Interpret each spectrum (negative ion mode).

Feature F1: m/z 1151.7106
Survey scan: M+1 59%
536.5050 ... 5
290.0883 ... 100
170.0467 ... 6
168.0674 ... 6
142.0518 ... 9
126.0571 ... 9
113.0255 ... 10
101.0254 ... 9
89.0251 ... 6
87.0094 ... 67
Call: Main product ions: 290.0883 C11H16NO8-, 142.0518 C6H8NO3-, 126.0571 C6H8NO2-, 113.0255 C5H5O3-, 101.0254 C4H5O3-, 87.0094 C3H3O3-. Ion C57H103N2O21-, likely [M-H]- of C57H104N2O21; structure open. Eluted at 17.4 min. Collision energy 30.
Chance of each structure for C57H104N2O21 [M-H]-: 0.30 GM3 d18:1/16:0, CCCCCCCCCCCCCC=CC(O)C(COC1OC(CO)C(OC2OC(CO)C(O)C(OC3(C(=O)O)CC(O)C(NC(C)=O)C(C(O)C(O)CO)O3)C2O)C(O)C1O)NC(=O)CCCCCCCCCCCCCCC; 0.10 GM3 d20:1/14:0, CCCCCCCCCCCCCCCC=CC(O)C(COC1OC(CO)C(OC2OC(CO)C(O)C(OC3(C(=O)O)CC(O)C(NC(C)=O)C(C(O)C(O)CO)O3)C2O)C(O)C1O)NC(=O)CCCCCCCCCCCCC; 0.03 CCCCCCCCCCCCCCC=CC(O)C(COC1OC(CO)C(OC2OC(CO)C(O)C(OC3(C(=O)O)CC(O)C(NC(C)=O)C(C(O)C(O)CO)O3)C2O)C(O)C1O)NC(=O)CCCCCCCCCCCCCC; 0.03 CCCCCCCCCC=CC(O)C(COC1OC(CO)C(OC2OC(CO)C(O)C(OC3(C(=O)O)CC(O)C(NC(C)=O)C(C(O)C(O)CO)O3)C2O)C(O)C1O)NC(=O)CCCCCCCCCCCCCCCCCCC; 0.54 none of these

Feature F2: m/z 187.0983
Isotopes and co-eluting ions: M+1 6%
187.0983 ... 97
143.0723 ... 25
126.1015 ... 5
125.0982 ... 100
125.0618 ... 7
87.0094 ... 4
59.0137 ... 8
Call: Ion formula probably C9H15O4-. The call may need more than this one scan. Eluted at 18.0 min. Collision energy 30.

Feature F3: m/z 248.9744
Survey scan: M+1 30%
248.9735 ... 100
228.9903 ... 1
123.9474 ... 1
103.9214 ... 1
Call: Reads as inorganic or metal-containing ion. Eluted at 18.9 min. Collision energy 30.

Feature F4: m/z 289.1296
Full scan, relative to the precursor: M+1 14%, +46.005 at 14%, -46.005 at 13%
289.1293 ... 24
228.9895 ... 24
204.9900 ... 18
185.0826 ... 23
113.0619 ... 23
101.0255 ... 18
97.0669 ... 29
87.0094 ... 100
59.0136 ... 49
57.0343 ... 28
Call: Fragment formulas: 185.0826 C9H13O4-, 113.0619 C6H9O2-, 97.0669 C6H9O-, 87.0094 C3H3O3-, 59.0136 C2H3O2-, 57.0343 C3H5O-. Ion formula probably C13H21O7-. Eluted at 17.6 min. Collision energy 30.

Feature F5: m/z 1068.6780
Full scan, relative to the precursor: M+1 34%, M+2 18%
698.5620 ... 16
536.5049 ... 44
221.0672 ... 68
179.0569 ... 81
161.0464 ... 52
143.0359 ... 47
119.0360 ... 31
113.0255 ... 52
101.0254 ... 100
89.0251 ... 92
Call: By mass alone: 89.0251 C3H5O3-. No confident formula. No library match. Eluted at 18.3 min. Collision energy 30.

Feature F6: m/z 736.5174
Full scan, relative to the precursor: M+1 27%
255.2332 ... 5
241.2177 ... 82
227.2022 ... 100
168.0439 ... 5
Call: Peaks explained: 241.2177 C15H29O2-, 227.2022 C14H27O2-. Ion C38H75NO10P-, likely [M+HCOO]- of C37H74NO8P; structure open. Eluted at 17.5 min. Collision energy 30.

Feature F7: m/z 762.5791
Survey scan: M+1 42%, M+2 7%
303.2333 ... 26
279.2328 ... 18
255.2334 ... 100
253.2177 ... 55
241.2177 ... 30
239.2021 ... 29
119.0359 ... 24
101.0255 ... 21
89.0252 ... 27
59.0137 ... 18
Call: By mass alone: 89.0252 C3H5O3-, 59.0137 C2H3O2-. No confident formula. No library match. Eluted at 18.0 min. Collision energy 30.

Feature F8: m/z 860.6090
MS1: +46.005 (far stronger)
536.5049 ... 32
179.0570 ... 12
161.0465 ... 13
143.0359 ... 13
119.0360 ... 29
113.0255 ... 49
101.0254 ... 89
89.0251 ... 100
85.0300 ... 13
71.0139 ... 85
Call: Losses from the precursor: C12H20O10 to 536.5049. Peaks explained: 101.0254 C4H5O3-, 89.0251 C3H5O3-. Ion C46H86NO13-, likely [M-H]- of C46H87NO13; structure open. Likely class: Sphingolipids. Eluted at 18.6 min. Collision energy 30.

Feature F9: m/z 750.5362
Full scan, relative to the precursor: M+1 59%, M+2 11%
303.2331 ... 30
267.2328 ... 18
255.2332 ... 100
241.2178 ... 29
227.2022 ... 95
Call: Formula candidates: C39H76NO12- (73% of fragment height). Under C39H76NO12-: main product ions: 255.2332 C16H31O2-, 227.2022 C14H27O2-. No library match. Eluted at 18.0 min. Collision energy 30.

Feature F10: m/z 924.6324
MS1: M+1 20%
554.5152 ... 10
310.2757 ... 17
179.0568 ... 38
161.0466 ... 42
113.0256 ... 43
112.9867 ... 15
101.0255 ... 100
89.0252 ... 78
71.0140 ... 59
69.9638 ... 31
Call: By mass alone: 89.0252 C3H5O3-, 71.0140 C3H3O2-. No confident formula. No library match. Eluted at 17.7 min. Collision energy 30.

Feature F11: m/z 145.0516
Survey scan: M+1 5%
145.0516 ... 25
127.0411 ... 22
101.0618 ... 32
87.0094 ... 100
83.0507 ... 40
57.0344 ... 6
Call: Losses from the precursor: H2O to 127.0411, CO2 to 101.0618. Peaks explained: 101.0618 C5H9O2-, 87.0094 C3H3O3-, 83.0507 C5H7O-. Ion formula probably C6H9O4-. Eluted at 17.9 min. Collision energy 30.

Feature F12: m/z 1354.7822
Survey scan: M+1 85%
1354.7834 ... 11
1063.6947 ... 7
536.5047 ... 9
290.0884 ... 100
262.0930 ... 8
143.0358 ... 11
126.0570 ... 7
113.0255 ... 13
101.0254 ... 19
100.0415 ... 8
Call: Peaks explained: 290.0884 C11H16NO8-, 262.0930 C10H16NO7-, 143.0358 C6H7O4-, 126.0570 C6H8NO2-, 113.0255 C5H5O3-, 101.0254 C4H5O3-. [M-H]- of C65H117N3O26; a weak lead is GM2 d20:1/14:0, CCCCCCCCCCCCCCCC=CC(O)C(COC1OC(CO)C(OC2OC(CO)C(OC3OC(CO)C(O)C(O)C3NC(C)=O)C(OC3(C(=O)O)CC(O)C(NC(C)=O)C(C(O)C(O)CO)O3)C2O)C(O)C1O)NC(=O)CCCCCCCCCCCCC or something close to it. Eluted at 17.4 min. Collision energy 30.
Chance of each structure for C65H117N3O26 [M-H]-: 0.30 GM2 d18:1/16:0, CCCCCCCCCCCCCC=CC(O)C(COC1OC(CO)C(OC2OC(CO)C(OC3OC(CO)C(O)C(O)C3NC(C)=O)C(OC3(C(=O)O)CC(O)C(NC(C)=O)C(C(O)C(O)CO)O3)C2O)C(O)C1O)NC(=O)CCCCCCCCCCCCCCC; 0.08 GM2 d20:1/14:0, CCCCCCCCCCCCCCCC=CC(O)C(COC1OC(CO)C(OC2OC(CO)C(OC3OC(CO)C(O)C(O)C3NC(C)=O)C(OC3(C(=O)O)CC(O)C(NC(C)=O)C(C(O)C(O)CO)O3)C2O)C(O)C1O)NC(=O)CCCCCCCCCCCCC; 0.03 CCCCCCCCCCCCCC=CC(O)C(COC1OC(CO)C(OC2OC(CO)C(OC3OC(COC4(C(=O)O)CC(O)C(NC(C)=O)C(C(O)C(O)CO)O4)C(O)C(O)C3NC(C)=O)C(O)C2O)C(O)C1O)NC(=O)CCCCCCCCCCCCCCC; 0.59 none of these

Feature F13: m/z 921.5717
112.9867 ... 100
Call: Ion formula probably C47H86O15P-. Eluted at 18.3 min. Collision energy 30.

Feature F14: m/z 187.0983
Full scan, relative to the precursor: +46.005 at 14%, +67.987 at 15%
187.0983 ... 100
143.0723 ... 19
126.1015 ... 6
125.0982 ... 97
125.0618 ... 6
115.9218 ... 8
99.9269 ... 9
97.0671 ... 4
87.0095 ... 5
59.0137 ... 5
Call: Ion formula probably C9H15O4-. The call may need more than this one scan. Eluted at 17.4 min. Collision energy 30.

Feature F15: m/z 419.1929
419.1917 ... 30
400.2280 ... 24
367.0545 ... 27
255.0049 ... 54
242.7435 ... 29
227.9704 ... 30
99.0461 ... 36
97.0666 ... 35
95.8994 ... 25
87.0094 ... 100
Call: By mass alone: 97.0666 C6H9O-, 87.0094 C3H3O3-. No confident formula. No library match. Eluted at 17.7 min. Collision energy 30.

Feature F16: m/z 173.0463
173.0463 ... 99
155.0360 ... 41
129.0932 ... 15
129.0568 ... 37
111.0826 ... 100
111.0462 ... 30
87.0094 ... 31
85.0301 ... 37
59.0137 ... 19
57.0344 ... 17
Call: Losses from the precursor: H2O to 155.0360, CO2 to 129.0568. Assigned ions: 155.0360 C7H7O4-, 129.0568 C6H9O3-, 111.0462 C6H7O2-, 87.0094 C3H3O3-, 85.0301 C4H5O2-, 59.0137 C2H3O2-. The ion is C7H9O5-. The spectrum may be mixed. Eluted at 17.4 min. Collision energy 30.

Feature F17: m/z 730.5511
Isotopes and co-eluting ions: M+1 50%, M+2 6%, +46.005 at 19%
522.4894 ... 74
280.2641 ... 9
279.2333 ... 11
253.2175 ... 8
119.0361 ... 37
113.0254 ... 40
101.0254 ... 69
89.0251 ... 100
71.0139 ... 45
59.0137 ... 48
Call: By mass alone: 89.0251 C3H5O3-, 71.0139 C3H3O2-, 59.0137 C2H3O2-. No confident formula. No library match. Eluted at 18.0 min. Collision energy 30.

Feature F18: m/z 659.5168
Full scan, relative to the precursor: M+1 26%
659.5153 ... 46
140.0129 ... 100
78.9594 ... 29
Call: Likely the lipid PE-Cer 34:1;O2 (C36H73N2O6P, [M-H]-). A better scan would help confirm this. Eluted at 18.9 min. Collision energy 30.

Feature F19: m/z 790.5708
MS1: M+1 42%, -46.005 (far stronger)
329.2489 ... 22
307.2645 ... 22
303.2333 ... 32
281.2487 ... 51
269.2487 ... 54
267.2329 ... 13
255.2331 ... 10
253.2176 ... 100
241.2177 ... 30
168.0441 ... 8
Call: Ion formula probably C42H80NO12-. This ion alone may not settle the call. Eluted at 18.9 min. Collision energy 30.

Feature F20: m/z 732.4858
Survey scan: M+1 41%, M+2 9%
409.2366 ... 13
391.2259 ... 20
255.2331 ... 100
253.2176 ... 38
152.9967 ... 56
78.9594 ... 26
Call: Main product ions: 255.2331 C16H31O2-, 152.9967 C3H6O5P-. Tentatively the lipid PS 32:1 (C38H72NO10P, [M-H]-). Eluted at 17.7 min. Collision energy 30.

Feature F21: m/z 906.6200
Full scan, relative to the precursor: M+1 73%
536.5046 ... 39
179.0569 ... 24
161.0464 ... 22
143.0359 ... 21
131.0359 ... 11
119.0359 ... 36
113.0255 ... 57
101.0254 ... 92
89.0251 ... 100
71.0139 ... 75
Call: Ion formula probably C47H88NO15-. This ion alone may not settle the call. Eluted at 18.5 min. Collision energy 30.

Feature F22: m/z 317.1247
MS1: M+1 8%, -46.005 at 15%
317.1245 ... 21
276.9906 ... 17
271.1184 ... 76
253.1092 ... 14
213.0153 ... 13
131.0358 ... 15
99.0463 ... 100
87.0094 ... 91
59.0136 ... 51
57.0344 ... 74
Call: Losses from the precursor: CH2O2 to 271.1184, CH2O2 + H2O to 253.1092. Fragments: 271.1184 C13H19O6-, 87.0094 C3H3O3-, 57.0344 C3H5O-. The ion is C14H21O8-. Eluted at 17.8 min. Collision energy 30.

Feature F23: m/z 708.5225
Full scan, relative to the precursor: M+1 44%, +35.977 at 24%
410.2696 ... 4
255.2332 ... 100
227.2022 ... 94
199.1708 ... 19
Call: Peaks explained: 255.2332 C16H31O2-, 227.2022 C14H27O2-, 199.1708 C12H23O2-. Tentatively the lipid PC O-28:0 (C36H74NO7P, [M+HCOO]-). Eluted at 17.7 min. Collision energy 30.

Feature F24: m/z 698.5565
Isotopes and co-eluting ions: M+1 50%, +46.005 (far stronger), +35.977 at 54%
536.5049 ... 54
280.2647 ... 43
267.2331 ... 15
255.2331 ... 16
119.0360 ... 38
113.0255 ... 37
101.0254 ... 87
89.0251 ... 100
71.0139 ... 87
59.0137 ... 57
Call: Losses from the precursor: C6H10O5 to 536.5049. Ion C40H76NO8-, likely [M-H]- of C40H77NO8; structure open. Eluted at 18.9 min. Collision energy 30.

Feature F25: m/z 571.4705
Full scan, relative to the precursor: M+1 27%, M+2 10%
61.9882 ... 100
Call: Formula candidates: C32H63N2O6- (48% of fragment height). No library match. Eluted at 18.1 min. Collision energy 30.

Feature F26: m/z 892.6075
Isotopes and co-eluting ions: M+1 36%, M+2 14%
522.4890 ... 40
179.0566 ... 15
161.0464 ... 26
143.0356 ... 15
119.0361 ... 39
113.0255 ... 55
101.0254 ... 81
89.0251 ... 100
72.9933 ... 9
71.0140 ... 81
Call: By mass alone: 89.0251 C3H5O3-, 72.9933 C2HO3-, 71.0140 C3H3O2-. No confident formula. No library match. Eluted at 17.7 min. Collision energy 30.

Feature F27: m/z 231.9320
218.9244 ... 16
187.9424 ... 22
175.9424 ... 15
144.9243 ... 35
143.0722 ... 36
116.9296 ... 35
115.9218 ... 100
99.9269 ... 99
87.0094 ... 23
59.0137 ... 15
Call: Reads as inorganic or metal-containing ion. Eluted at 17.3 min. Collision energy 30.

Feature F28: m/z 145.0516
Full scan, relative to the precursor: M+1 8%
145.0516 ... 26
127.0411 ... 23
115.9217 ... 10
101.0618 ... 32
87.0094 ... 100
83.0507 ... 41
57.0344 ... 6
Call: Losses from the precursor: H2O to 127.0411, CO2 to 101.0618. Peaks explained: 87.0094 C3H3O3-, 83.0507 C5H7O-. Ion formula probably C6H9O4-. Eluted at 17.3 min. Collision energy 30.

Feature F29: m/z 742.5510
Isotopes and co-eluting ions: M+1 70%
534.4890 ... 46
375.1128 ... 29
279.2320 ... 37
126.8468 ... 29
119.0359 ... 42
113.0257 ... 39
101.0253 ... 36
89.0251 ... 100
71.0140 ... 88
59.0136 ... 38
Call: By mass alone: 89.0251 C3H5O3-, 71.0140 C3H3O2-, 59.0136 C2H3O2-. No confident formula. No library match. Eluted at 17.2 min. Collision energy 30.

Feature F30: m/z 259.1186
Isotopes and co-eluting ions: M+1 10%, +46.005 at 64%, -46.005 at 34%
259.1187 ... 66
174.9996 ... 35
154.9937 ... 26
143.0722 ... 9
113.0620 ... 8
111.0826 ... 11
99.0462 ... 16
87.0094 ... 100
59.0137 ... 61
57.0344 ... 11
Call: Main product ions: 99.0462 C5H7O2-, 87.0094 C3H3O3-, 59.0137 C2H3O2-, 57.0344 C3H5O-. Ion formula probably C12H19O6-. Eluted at 18.0 min. Collision energy 30.

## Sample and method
Species: Homo sapiens
Acquired on: Thermo Q Exactive Orbitrap
Preparation in this study: Cells scraped, lipids extracted with methanol/MTBE/water, upper phase dried; reversed-phase C18 LC on Thermo Q Exactive Orbitrap with positive/negative polarity switching.
Study design: Untargeted lipidomics of MiaPaCa-2 pancreatic cancer cells compared between control and cystine limitation stress adapted (CLSA) cells. The study asks how chronic cystine limitation reprograms lipid metabolism.
Run details: strain: MiaPaCa-2; material: pancreatic cancer cells; extract: methanol/MTBE/water lipid extraction (upper MTBE phase); chromatography: Reversed phase; Cadenza CD-C18 HPLC column (3.0 μm) 2.0 mm i.d. x 150 mm length (Imtakt, CD025)
Project: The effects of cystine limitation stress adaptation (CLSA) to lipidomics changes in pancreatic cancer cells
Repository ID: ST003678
